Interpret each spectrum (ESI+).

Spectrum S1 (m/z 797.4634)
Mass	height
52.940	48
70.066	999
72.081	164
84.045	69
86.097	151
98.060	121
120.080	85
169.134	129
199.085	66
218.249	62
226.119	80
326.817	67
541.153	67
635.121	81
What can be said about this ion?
Small ions: 169.134 C9H17N2O+, 120.080 C8H10N+, 98.060 C5H8NO+, 86.097 C5H12N+, 84.045 C4H6NO+, 72.081 C4H10N+, 70.066 C4H8N+. Commonly read as 86.097 (leucine or isoleucine immonium), 70.066 (proline immonium), though other structures fit. Eluted at 6.2 min.

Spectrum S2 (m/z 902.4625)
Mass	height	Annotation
70.066	999	C4H8N+
86.097	90	C5H12N+
91.886	49
120.081	565	C8H10N+
167.081	87	C8H11N2O2+
183.149	47	C10H19N2O+
184.109	64	C8H14N3O2+
195.076	56	C9H11N2O3+
201.124	69	C9H17N2O3+
212.104	189	C9H14N3O3+
229.155	614	C11H21N2O3+
307.100	43
350.133	58	C12H16N9O4+
757.536	43
What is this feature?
Tentatively CCC(C)C(NC(=O)C1CCCN1C(=O)C(CC(N)=O)NC(=O)C1CCCN1C(=O)C(NC(=O)C(CC(=O)O)NC(=O)C(CO)NC(=O)C(N)Cc1ccccc1)C(C)CC)C(=O)O or a related isomer (C42H63N9O13, [M+H]+). Estimated probability 0.51. Eluted at 6.0 min.
Possible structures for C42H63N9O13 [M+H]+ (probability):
- 28% CCC(C)C(NC(=O)C1CCCN1C(=O)C(CC(N)=O)NC(=O)C1CCCN1C(=O)C(NC(=O)C(CC(=O)O)NC(=O)C(CO)NC(=O)C(N)Cc1ccccc1)C(C)CC)C(=O)O
- 3% CCC(C)C(NC(=O)C(CC(=O)O)NC(=O)C(CO)NC(=O)C(N)Cc1ccccc1)C(=O)N1CCCC1C(=O)NC(CC(N)=O)C(=O)N1CCCC1C(=O)NC(CC(C)C)C(=O)O (in silico)
- 69% none of these

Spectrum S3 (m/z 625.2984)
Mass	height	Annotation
70.066	872	C4H8N+
84.045	35
86.097	34
93.006	31
120.081	999	C8H10N+
157.098	191	C7H13N2O2+
165.103	158	C9H13N2O+
166.086	40	C9H12NO2+
185.092	133	C8H13N2O3+
253.121	72	C13H13N6+
259.108	39
276.135	79	C14H18N3O3+
350.171	149	C17H24N3O5+
536.000	35
What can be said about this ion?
Tentatively NC(=O)CCC(NC(=O)C(N)Cc1ccccc1)C(=O)N1CCCC1C(=O)NC(CO)C(=O)NC(Cc1ccccc1)C(=O)O or a related isomer (C31H40N6O8, [M+H]+). Estimated probability 0.61. Eluted at 5.6 min.
Possible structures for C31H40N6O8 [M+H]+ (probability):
- 61% NC(=O)CCC(NC(=O)C(N)Cc1ccccc1)C(=O)N1CCCC1C(=O)NC(CO)C(=O)NC(Cc1ccccc1)C(=O)O
- 39% none of these

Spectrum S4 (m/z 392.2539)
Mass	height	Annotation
70.066	41	C4H8N+
86.097	717	C5H12N+
120.081	999	C8H10N+
132.102	30
149.023	41	C8H5O3+
199.181	93	C11H23N2O+
233.165	455	C14H21N2O+
245.186	47	C12H25N2O3+
261.161	96	C15H21N2O2+
What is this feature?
Tentatively Leu-Phe-Ile, CCC(C)C(NC(=O)C(Cc1ccccc1)NC(=O)C(N)CC(C)C)C(=O)O or a related isomer (C21H33N3O4, [M+H]+). Likely class: Polypeptides. Estimated probability 0.53. Eluted at 6.2 min.
Possible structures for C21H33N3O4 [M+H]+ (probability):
- 9% Ile-Phe-Ile, CCC(C)C(N)C(=O)NC(Cc1ccccc1)C(=O)NC(C(=O)O)C(C)CC
- 7% Leu-Phe-Ile, CCC(C)C(NC(=O)C(Cc1ccccc1)NC(=O)C(N)CC(C)C)C(=O)O
- 5% Leu-Phe-Leu, CC(C)CC(N)C(=O)NC(Cc1ccccc1)C(=O)NC(CC(C)C)C(=O)O
- 3% Ile-Phe-Leu, CCC(C)C(N)C(=O)NC(Cc1ccccc1)C(=O)NC(CC(C)C)C(=O)O
- 76% none of these

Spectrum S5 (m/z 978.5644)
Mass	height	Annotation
70.066	999	C4H8N+
86.097	69	C5H12N+
91.886	46
91.891	62
115.087	152	C5H11N2O+
126.055	59	C6H8NO2+
173.128	80	C8H17N2O2+
183.150	43	C10H19N2O+
226.118	270	C10H16N3O3+
229.155	395	C11H21N2O3+
326.208	457	C16H28N3O4+
340.162	162	C14H22N5O5+
462.316	41
665.718	46
Annotation?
Best ion formula, uncertain: C45H76N11O13+. Estimated probability 0.59. Eluted at 6.1 min.

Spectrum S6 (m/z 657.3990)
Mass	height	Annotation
62.964	49
70.066	999	C4H8N+
72.081	482	C4H10N+
74.920	59
98.060	136	C5H8NO+
113.052	54
126.055	137	C6H8NO2+
169.134	193	C9H17N2O+
171.150	392	C9H19N2O+
199.144	282	C10H19N2O2+
263.140	471	C14H19N2O3+
360.193	478	C19H26N3O4+
487.043	71
Identity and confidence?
Tentatively CC(C)C(N)C(=O)NC(C(=O)NC(C(=O)N1CCCC1C(=O)N1CCCC1C(=O)NC(Cc1ccccc1)C(=O)O)C(C)C)C(C)C or a related isomer (C34H52N6O7, [M+H]+). Likely class: Polypeptides. Estimated probability 0.66. Eluted at 6.3 min.
Possible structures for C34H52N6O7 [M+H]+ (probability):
- 66% CC(C)C(N)C(=O)NC(C(=O)NC(C(=O)N1CCCC1C(=O)N1CCCC1C(=O)NC(Cc1ccccc1)C(=O)O)C(C)C)C(C)C
- 34% none of these

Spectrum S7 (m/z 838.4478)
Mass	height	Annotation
70.066	999	C4H8N+
120.081	117	C8H10N+
127.086	86	C6H11N2O+
132.984	58
155.082	275	C7H11N2O2+
176.051	57
183.149	253	C10H19N2O+
217.134	180	C13H17N2O+
230.114	230
245.130	63
574.374	71
What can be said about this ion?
Tentatively CCC(C)C(NC(=O)C1CCCN1C(=O)CNC(=O)C1CCCN1C(=O)C(Cc1ccccc1)NC(=O)C1CCCN1)C(=O)N1CCCC1C(=O)NC(CC(N)=O)C(=O)O or a related isomer (C41H59N9O10, [M+H]+). Estimated probability 0.51. Eluted at 5.7 min.
Possible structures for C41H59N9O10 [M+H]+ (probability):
- 42% CCC(C)C(NC(=O)C1CCCN1C(=O)CNC(=O)C1CCCN1C(=O)C(Cc1ccccc1)NC(=O)C1CCCN1)C(=O)N1CCCC1C(=O)NC(CC(N)=O)C(=O)O
- 3% CC(C)CC(NC(=O)C1CCCN1C(=O)CNC(=O)C1CCCN1C(=O)C(Cc1ccccc1)NC(=O)C1CCCN1)C(=O)N1CCCC1C(=O)NC(CC(N)=O)C(=O)O (in silico)
- 55% none of these

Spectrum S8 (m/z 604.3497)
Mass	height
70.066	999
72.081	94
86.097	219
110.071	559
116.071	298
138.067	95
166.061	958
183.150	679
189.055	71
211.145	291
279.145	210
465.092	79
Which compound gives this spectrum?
Small ions: 138.067 C6H8N3O+, 116.071 C5H10NO2+, 110.071 C5H8N3+, 86.097 C5H12N+, 72.081 C4H10N+, 70.066 C4H8N+. Commonly read as 110.071 (histidine immonium), 86.097 (leucine or isoleucine immonium), 70.066 (proline immonium), though other structures fit. Ranked ion formulas (unconfirmed): C34H46N5O5+ 0.09. Eluted at 6.1 min.

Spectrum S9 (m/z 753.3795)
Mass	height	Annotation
70.066	999	C4H8N+
72.081	31
84.045	34
86.097	136	C5H12N+
115.087	283	C5H11N2O+
118.086	34
198.124	36
226.119	287	C10H16N3O3+
355.162	61
What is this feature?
Best ion formula, uncertain: C33H53N8O12+. Estimated probability 0.89. Eluted at 6.1 min.

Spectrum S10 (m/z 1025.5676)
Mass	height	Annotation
55.055	45	C4H7+
70.066	999	C4H8N+
72.081	280	C4H10N+
86.097	51	C5H12N+
98.060	160	C5H8NO+
120.081	380	C8H10N+
126.055	85	C6H8NO2+
148.061	40
171.149	145	C9H19N2O+
199.144	72	C10H19N2O2+
217.134	168	C13H17N2O+
245.112	55
245.130	67
342.181	59	C19H24N3O3+
Best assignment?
Best ion formula, uncertain: C50H77N10O13+. Estimated probability 0.75. Eluted at 6.4 min.

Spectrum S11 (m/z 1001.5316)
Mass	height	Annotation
70.066	671	C4H8N+
72.081	262	C4H10N+
84.045	69	C4H6NO+
86.097	68	C5H12N+
91.888	64
119.049	80	C8H7O+
127.087	70	C6H11N2O+
136.076	999	C8H10NO+
155.082	64	C7H11N2O2+
169.134	412	C9H17N2O+
181.097	264	C9H13N2O2+
197.128	142	C10H17N2O2+
215.139	219	C10H19N2O3+
292.130	165
What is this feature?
Likely CC(C)CC(NC(=O)C(NC(=O)C1CCCN1C(=O)C(CCC(=O)O)NC(=O)C(CCC(N)=O)NC(=O)C(N)Cc1ccc(O)cc1)C(C)C)C(=O)NCC(=O)N1CCCC1C(=O)NC(C(=O)O)C(C)C or a close isomer (C47H72N10O14, [M+H]+). Estimated probability 0.72. Eluted at 5.9 min.
Possible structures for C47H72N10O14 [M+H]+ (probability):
- 72% CC(C)CC(NC(=O)C(NC(=O)C1CCCN1C(=O)C(CCC(=O)O)NC(=O)C(CCC(N)=O)NC(=O)C(N)Cc1ccc(O)cc1)C(C)C)C(=O)NCC(=O)N1CCCC1C(=O)NC(C(=O)O)C(C)C
- 28% none of these

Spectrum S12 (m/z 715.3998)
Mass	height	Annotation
69.894	54
70.066	206	C4H8N+
75.088	51
76.034	53
84.045	69	C4H6NO+
86.097	999	C5H12N+
91.888	150
102.055	61	C4H8NO2+
183.112	106	C9H15N2O2+
200.139	100	C9H18N3O2+
226.082	171	C9H12N3O4+
228.135	90	C10H18N3O3+
Best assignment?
Best ion formula, uncertain: C31H55N8O11+. Estimated probability 0.74. Eluted at 5.6 min.

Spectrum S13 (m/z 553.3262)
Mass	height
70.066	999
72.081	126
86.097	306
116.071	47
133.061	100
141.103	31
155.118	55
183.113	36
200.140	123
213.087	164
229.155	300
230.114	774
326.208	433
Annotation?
Small ions: 155.118 C8H15N2O+, 86.097 C5H12N+, 72.081 C4H10N+, 70.066 C4H8N+. Commonly read as 86.097 (leucine or isoleucine immonium), 70.066 (proline immonium), though other structures fit. Eluted at 5.6 min.

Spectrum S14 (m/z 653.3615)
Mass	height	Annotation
70.066	999	C4H8N+
84.044	88	C4H6NO+
84.100	94
84.978	67
86.097	198	C5H12N+
91.886	108
91.891	71
101.071	75	C4H9N2O+
115.087	285	C5H11N2O+
120.081	112	C8H10N+
226.120	184	C12H18O4+•
332.913	87
515.700	83
What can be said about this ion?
Likely formula C29H48N8O9 ([M+H]+, ion C29H49N8O9+). This scan alone may not settle the call. Estimated probability 0.81. Eluted at 6.2 min.

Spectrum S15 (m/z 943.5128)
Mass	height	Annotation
72.081	295	C4H10N+
84.045	98	C4H6NO+
86.097	999	C5H12N+
91.886	70
102.055	113	C4H8NO2+
183.113	515	C9H15N2O2+
200.140	99	C9H18N3O2+
201.124	547	C9H17N2O3+
211.108	170	C10H15N2O3+
226.082	143	C9H12N3O4+
228.133	72
229.117	134	C8H15N5O3+•
244.093	81	C9H14N3O5+
331.099	76
Which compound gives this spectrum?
Best ion formula, uncertain: C41H71N10O15+. Estimated probability 0.75. Eluted at 6.1 min.

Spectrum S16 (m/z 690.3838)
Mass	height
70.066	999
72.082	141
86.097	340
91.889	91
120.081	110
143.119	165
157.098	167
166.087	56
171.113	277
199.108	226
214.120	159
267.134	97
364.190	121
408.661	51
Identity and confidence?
Small ions: 171.113 C8H15N2O2+, 166.087 C9H12NO2+, 143.119 C7H15N2O+, 120.081 C8H10N+, 86.097 C5H12N+, 70.066 C4H8N+. Commonly read as 86.097 (leucine or isoleucine immonium), 70.066 (proline immonium), though other structures fit. Eluted at 6.1 min.

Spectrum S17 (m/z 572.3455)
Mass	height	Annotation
70.066	999	C4H8N+
72.081	172	C4H10N+
98.060	114	C5H8NO+
120.081	64	C8H10N+
126.055	61	C6H8NO2+
169.134	263	C9H17N2O+
197.128	100	C10H17N2O2+
217.134	67	C13H17N2O+
Best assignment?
Tentatively CC(C)CC(NC(=O)C(Cc1ccccc1)NC(=O)C1CCCN1C(=O)C1CCCN1C(=O)C(N)C(C)C)C(=O)O or a related isomer (C30H45N5O6, [M+H]+). Estimated probability 0.52. Eluted at 6.4 min.
Possible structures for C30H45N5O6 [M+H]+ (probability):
- 24% CC(C)CC(NC(=O)C(Cc1ccccc1)NC(=O)C1CCCN1C(=O)C1CCCN1C(=O)C(N)C(C)C)C(=O)O
- 6% CCC(C)C(NC(=O)C(Cc1ccccc1)NC(=O)C1CCCN1C(=O)C1CCCN1C(=O)C(N)C(C)C)C(=O)O (in silico)
- 70% none of these

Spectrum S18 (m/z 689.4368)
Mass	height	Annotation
70.066	893	C4H8N+
86.097	79	C5H12N+
110.071	999	C5H8N3+
138.067	48	C6H8N3O+
166.061	56	C7H8N3O2+
178.134	233	C10H16N3+
183.150	154	C10H19N2O+
206.130	62	C11H16N3O+
211.146	39
223.156	432	C11H19N4O+
229.155	717	C11H21N2O3+
234.125	30
251.151	362	C12H19N4O2+
Which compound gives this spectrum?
Tentatively CC(C)CC(NC(=O)C1CCCN1C(=O)C(CC(C)C)NC(=O)C1CCCN1C(=O)C(CC(C)C)NC(=O)C(N)Cc1cnc[nH]1)C(=O)O or a related isomer (C34H56N8O7, [M+H]+). Estimated probability 0.51. Eluted at 5.8 min.
Possible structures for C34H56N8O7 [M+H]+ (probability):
- 31% CC(C)CC(NC(=O)C1CCCN1C(=O)C(CC(C)C)NC(=O)C1CCCN1C(=O)C(CC(C)C)NC(=O)C(N)Cc1cnc[nH]1)C(=O)O
- 4% CC(C)CC(N)C(=O)NC(Cc1cnc[nH]1)C(=O)NC(CC(C)C)C(=O)N1CCCC1C(=O)NC(CC(C)C)C(=O)N1CCCC1C(=O)O
- 65% none of these

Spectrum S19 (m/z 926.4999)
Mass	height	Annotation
70.066	999	C4H8N+
72.081	69	C4H10N+
91.885	123
91.891	148
120.081	103	C8H10N+
169.134	146	C9H17N2O+
197.129	102	C10H17N2O2+
217.135	91	C13H17N2O+
249.071	67
417.979	70
670.236	79	C31H36N5O12+
783.693	81
815.987	80
839.520	73
What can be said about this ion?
Best ion formula, uncertain: C45H68N9O12+. Estimated probability 0.51. Eluted at 6.1 min.
Possible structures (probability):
- 13% CCC(C)C(NC(=O)C(Cc1ccccc1)NC(=O)C1CCCN1C(=O)C1CCCN1C(=O)C(N)C(C)C)C(=O)NC(CCC(N)=O)C(=O)N1CCCC1C(=O)NC(CCC(=O)O)C(=O)O as [M+H]+
- 4% CCC(C)C(NC(=O)C(C)NC(=O)C(C)NC(=O)C(Cc1ccccc1)NC(=O)C(Cc1ccc(O)cc1)NC(=O)C(NC(=O)C(N)CCC(=O)O)C(C)C)C(=O)N1CCCC1C(=O)O as [M+NH4]+
- 83% none of these

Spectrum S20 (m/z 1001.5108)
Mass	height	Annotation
70.066	999	C4H8N+
120.081	306	C8H10N+
127.087	83	C6H11N2O+
136.076	281	C8H10NO+
155.081	199	C7H11N2O2+
183.149	172	C10H19N2O+
217.133	77	C13H17N2O+
230.114	109	C9H16N3O4+
233.130	100	C13H17N2O2+
252.134	44	C12H18N3O3+
261.124	66	C14H17N2O3+
337.226	47
361.982	40
802.976	40
What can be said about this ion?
Tentatively CCC(C)C(NC(=O)C1CCCN1C(=O)CNC(=O)C1CCCN1C(=O)C(Cc1ccccc1)NC(=O)C1CCCN1C(=O)C(N)Cc1ccc(O)cc1)C(=O)N1CCCC1C(=O)NC(CC(N)=O)C(=O)O or a related isomer (C50H68N10O12, [M+H]+). Estimated probability 0.51. Eluted at 6.2 min.
Possible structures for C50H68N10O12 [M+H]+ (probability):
- 41% CCC(C)C(NC(=O)C1CCCN1C(=O)CNC(=O)C1CCCN1C(=O)C(Cc1ccccc1)NC(=O)C1CCCN1C(=O)C(N)Cc1ccc(O)cc1)C(=O)N1CCCC1C(=O)NC(CC(N)=O)C(=O)O
- 59% none of these

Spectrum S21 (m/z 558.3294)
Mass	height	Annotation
70.066	999	C4H8N+
72.081	232	C4H10N+
98.060	101	C5H8NO+
120.081	38
126.055	82	C6H8NO2+
136.076	91	C8H10NO+
171.149	120	C9H19N2O+
195.113	31
199.144	37
263.139	421	C14H19N2O3+
360.192	497	C19H26N3O4+
Identity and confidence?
Likely CC(C)C(N)C(=O)NC(C(=O)N1CCCC1C(=O)N1CCCC1C(=O)NC(Cc1ccccc1)C(=O)O)C(C)C or a close isomer (C29H43N5O6, [M+H]+). Estimated probability 0.77. Eluted at 5.7 min.
Possible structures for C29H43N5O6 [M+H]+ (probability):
- 77% CC(C)C(N)C(=O)NC(C(=O)N1CCCC1C(=O)N1CCCC1C(=O)NC(Cc1ccccc1)C(=O)O)C(C)C
- 23% none of these

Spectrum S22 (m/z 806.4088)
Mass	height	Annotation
70.066	999	C4H8N+
72.081	74	C4H10N+
120.081	675	C8H10N+
141.102	116	C7H13N2O+
148.060	39
169.097	69	C8H13N2O2+
217.134	227	C13H17N2O+
219.149	214	C13H19N2O+
245.113	767	C10H17N2O5+
247.144	98	C14H19N2O2+
Best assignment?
Likely CC(NC(=O)C(NC(=O)C(N)Cc1ccccc1)C(C)C)C(=O)N1CCCC1C(=O)NC(Cc1ccccc1)C(=O)N1CCCC1C(=O)NC(CCC(=O)O)C(=O)O or a close isomer (C41H55N7O10, [M+H]+). Estimated probability 0.74. Eluted at 6.2 min.
Possible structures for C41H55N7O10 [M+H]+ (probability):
- 74% CC(NC(=O)C(NC(=O)C(N)Cc1ccccc1)C(C)C)C(=O)N1CCCC1C(=O)NC(Cc1ccccc1)C(=O)N1CCCC1C(=O)NC(CCC(=O)O)C(=O)O
- 26% none of these

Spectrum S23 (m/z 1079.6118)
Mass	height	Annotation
70.066	999	C4H8N+
86.097	531	C5H12N+
98.060	133	C5H8NO+
126.055	67	C6H8NO2+
141.102	83	C7H13N2O+
155.118	137	C8H15N2O+
180.157	64
183.113	80	C9H15N2O2+
183.149	236	C10H19N2O+
200.140	639	C9H18N3O2+
211.144	91	C11H19N2O2+
215.140	168	C10H19N2O3+
228.133	100
308.198	104	C16H26N3O3+
Identity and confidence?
Tentatively CCC(C)C(NC(=O)C(N)CC(N)=O)C(=O)N1CCCC1C(=O)N1CCCC1C(=O)NC(CC(C)C)C(=O)NC(C(=O)NC(CCC(N)=O)C(=O)NC(C(=O)N1CCCC1C(=O)NC(C(=O)O)C(C)C)C(C)O)C(C)O or a related isomer (C49H82N12O15, [M+H]+). Estimated probability 0.52. Eluted at 5.8 min.
Possible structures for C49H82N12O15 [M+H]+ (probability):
- 25% CCC(C)C(NC(=O)C(N)CC(N)=O)C(=O)N1CCCC1C(=O)N1CCCC1C(=O)NC(CC(C)C)C(=O)NC(C(=O)NC(CCC(N)=O)C(=O)NC(C(=O)N1CCCC1C(=O)NC(C(=O)O)C(C)C)C(C)O)C(C)O
- 75% none of these

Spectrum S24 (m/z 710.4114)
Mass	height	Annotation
55.055	95	C4H7+
70.066	805	C4H8N+
72.081	999	C4H10N+
86.097	471	C5H12N+
127.086	188	C6H11N2O+
155.082	96	C7H11N2O2+
169.134	171	C9H17N2O+
181.096	68	C9H13N2O2+
185.165	41	C10H21N2O+
199.108	72	C9H15N2O3+
209.092	77	C10H13N2O3+
215.139	295	C10H19N2O3+
511.101	40
609.344	44
Annotation?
Likely CC(C)CC(NC(=O)C(NC(=O)C1CCCN1C(=O)C(N)CCC(=O)O)C(C)C)C(=O)NCC(=O)N1CCCC1C(=O)NC(C(=O)O)C(C)C or a close isomer (C33H55N7O10, [M+H]+). Estimated probability 0.72. Eluted at 5.5 min.
Possible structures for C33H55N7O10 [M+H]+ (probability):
- 72% CC(C)CC(NC(=O)C(NC(=O)C1CCCN1C(=O)C(N)CCC(=O)O)C(C)C)C(=O)NCC(=O)N1CCCC1C(=O)NC(C(=O)O)C(C)C
- 28% none of these

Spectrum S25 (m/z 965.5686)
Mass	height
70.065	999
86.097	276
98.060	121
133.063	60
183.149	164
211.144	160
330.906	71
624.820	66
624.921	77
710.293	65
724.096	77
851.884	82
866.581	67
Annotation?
Small ions: 98.060 C5H8NO+, 86.097 C5H12N+, 70.065 C4H8N+. Commonly read as 86.097 (leucine or isoleucine immonium), 70.065 (proline immonium), though other structures fit. Eluted at 5.7 min.

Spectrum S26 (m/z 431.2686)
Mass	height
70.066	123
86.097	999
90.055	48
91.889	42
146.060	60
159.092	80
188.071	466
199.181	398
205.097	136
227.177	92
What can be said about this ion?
Small ions: 159.092 C10H11N2+, 86.097 C5H12N+, 70.066 C4H8N+. Commonly read as 86.097 (leucine or isoleucine immonium), though other structures fit. Ranked ion formulas (unconfirmed): C28H35N2O2+ 0.12. Eluted at 6.4 min.

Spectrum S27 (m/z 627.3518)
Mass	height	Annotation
70.066	999	C4H8N+
72.081	50	C4H10N+
86.097	68	C5H12N+
120.081	73	C8H10N+
127.087	157	C6H11N2O+
155.082	175	C7H11N2O2+
183.149	52	C10H19N2O+
217.134	144	C13H17N2O+
229.155	382	C11H21N2O3+
245.130	40
286.176	80	C13H24N3O4+
383.229	72	C18H31N4O5+
What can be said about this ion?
Likely Isoleucine, L-prolyl-phenylalanyl-prolylglycyl-prolyl-, CCC(C)C(NC(=O)C1CCCN1C(=O)CNC(=O)C1CCCN1C(=O)C(Cc1ccccc1)NC(=O)C1CCCN1)C(=O)O or a close isomer (C32H46N6O7, [M+H]+). Estimated probability 0.74. Eluted at 5.9 min.
Possible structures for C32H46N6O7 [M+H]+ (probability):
- 74% Isoleucine, L-prolyl-phenylalanyl-prolylglycyl-prolyl-, CCC(C)C(NC(=O)C1CCCN1C(=O)CNC(=O)C1CCCN1C(=O)C(Cc1ccccc1)NC(=O)C1CCCN1)C(=O)O
- 26% none of these

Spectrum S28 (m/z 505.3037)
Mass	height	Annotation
70.066	686	C4H8N+
86.097	79	C5H12N+
136.076	151	C8H10NO+
183.149	43	C10H19N2O+
229.155	999	C11H21N2O3+
249.160	63	C14H21N2O2+
Identity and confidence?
Tentatively CCC(C)C(NC(=O)C1CCCN1C(=O)C(NC(=O)C(N)Cc1ccc(O)cc1)C(C)CC)C(=O)O or a related isomer (C26H40N4O6, [M+H]+). Estimated probability 0.53. Eluted at 5.5 min.

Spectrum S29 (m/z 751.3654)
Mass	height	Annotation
55.055	34
70.066	999	C4H8N+
72.081	200	C4H10N+
120.081	144	C8H10N+
136.076	238	C8H10NO+
166.086	49	C9H12NO2+
169.134	186	C9H17N2O+
181.098	50
197.129	72	C10H17N2O2+
233.129	90	C13H17N2O2+
261.123	44	C14H17N2O3+
263.140	100	C14H19N2O3+
Best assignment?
Tentatively CC(C)C(NC(=O)C1CCCN1C(=O)C(N)Cc1ccc(O)cc1)C(=O)NC(CCC(=O)O)C(=O)N1CCCC1C(=O)NC(Cc1ccccc1)C(=O)O or a related isomer (C38H50N6O10, [M+H]+). Likely class: Carboxylic acids and derivatives. Estimated probability 0.62. Eluted at 5.9 min.
Possible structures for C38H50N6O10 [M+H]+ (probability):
- 62% CC(C)C(NC(=O)C1CCCN1C(=O)C(N)Cc1ccc(O)cc1)C(=O)NC(CCC(=O)O)C(=O)N1CCCC1C(=O)NC(Cc1ccccc1)C(=O)O
- 38% none of these

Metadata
Source given for the study: 818|Bacteroides thetaiotaomicron
MS platform: Q Exactive
Preparation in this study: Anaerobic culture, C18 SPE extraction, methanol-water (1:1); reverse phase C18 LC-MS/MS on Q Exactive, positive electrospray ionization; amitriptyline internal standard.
This injection: medium: PSB; method: C18 reverse phase, positive mode, Q Exactive; time: 72 h; extract: C18 SPE, methanol-water (1:1); treatment: Cheese extract
Dataset: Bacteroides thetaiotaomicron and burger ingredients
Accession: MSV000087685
